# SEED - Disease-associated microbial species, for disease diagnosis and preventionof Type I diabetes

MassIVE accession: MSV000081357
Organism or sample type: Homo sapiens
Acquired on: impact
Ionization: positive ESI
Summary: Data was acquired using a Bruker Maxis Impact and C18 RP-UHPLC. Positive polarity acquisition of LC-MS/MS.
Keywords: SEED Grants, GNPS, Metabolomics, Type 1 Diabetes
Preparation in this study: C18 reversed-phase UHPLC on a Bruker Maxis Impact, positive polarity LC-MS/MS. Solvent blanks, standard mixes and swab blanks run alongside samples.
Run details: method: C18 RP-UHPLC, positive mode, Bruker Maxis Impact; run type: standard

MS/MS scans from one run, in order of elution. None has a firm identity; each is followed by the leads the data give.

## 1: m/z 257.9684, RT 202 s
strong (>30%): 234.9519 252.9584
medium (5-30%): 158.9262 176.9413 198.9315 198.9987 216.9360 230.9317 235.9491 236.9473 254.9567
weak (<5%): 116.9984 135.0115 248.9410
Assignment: Reads as inorganic or metal-containing ion. (p = 0.80)

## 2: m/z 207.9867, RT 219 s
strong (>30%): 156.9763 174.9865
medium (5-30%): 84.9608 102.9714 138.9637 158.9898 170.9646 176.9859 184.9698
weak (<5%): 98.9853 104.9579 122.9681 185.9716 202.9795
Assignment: Reads as inorganic or metal-containing ion. (p = 0.80)

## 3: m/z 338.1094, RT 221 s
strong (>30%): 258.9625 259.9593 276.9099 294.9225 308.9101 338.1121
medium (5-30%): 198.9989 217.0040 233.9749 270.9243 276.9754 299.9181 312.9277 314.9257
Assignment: Tentative composition C18H18NaO5+. The selected precursor is its M+1 isotope peak.

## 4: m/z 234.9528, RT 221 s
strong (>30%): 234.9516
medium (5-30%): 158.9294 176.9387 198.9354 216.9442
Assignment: Reads as inorganic or metal-containing ion. This scan alone may not settle the call. (p = 0.78)

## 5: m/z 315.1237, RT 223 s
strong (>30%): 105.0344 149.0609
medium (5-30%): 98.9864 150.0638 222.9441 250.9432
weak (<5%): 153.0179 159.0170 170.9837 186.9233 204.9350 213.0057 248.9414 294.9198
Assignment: [M+H]+ of C18H18O5, probably Diethylene glycol dibenzoate, O=C(OCCOCCOC(=O)c1ccccc1)c1ccccc1. This scan alone may not settle the call. (p = 0.76).
Structure candidates for C18H18O5 [M+H]+, most likely first: Diethylene glycol dibenzoate, O=C(OCCOCCOC(=O)c1ccccc1)c1ccccc1 (0.76) | none of these (0.24)
Assigned peaks: 153.0179 = C7H5O4+ | 149.0609 = C9H9O2+ | 105.0344 = C7H5O+ benzoyl

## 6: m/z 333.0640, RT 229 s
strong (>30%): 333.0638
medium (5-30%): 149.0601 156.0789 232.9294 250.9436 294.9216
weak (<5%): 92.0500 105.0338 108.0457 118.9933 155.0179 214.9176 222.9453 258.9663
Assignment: Ion formula C12H14N4NaO4S+; adduct and structure open. Another ion of the same compound would help confirm this.

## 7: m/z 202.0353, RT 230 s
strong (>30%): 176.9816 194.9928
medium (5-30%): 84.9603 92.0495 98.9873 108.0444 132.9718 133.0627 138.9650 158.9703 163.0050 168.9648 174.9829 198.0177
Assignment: Reads as inorganic or metal-containing ion. (p = 0.80)

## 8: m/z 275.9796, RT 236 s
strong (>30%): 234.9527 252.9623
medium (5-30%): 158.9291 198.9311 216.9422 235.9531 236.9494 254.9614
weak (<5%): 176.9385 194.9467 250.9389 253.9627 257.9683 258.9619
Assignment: Reads as inorganic or metal-containing ion. (p = 0.80)
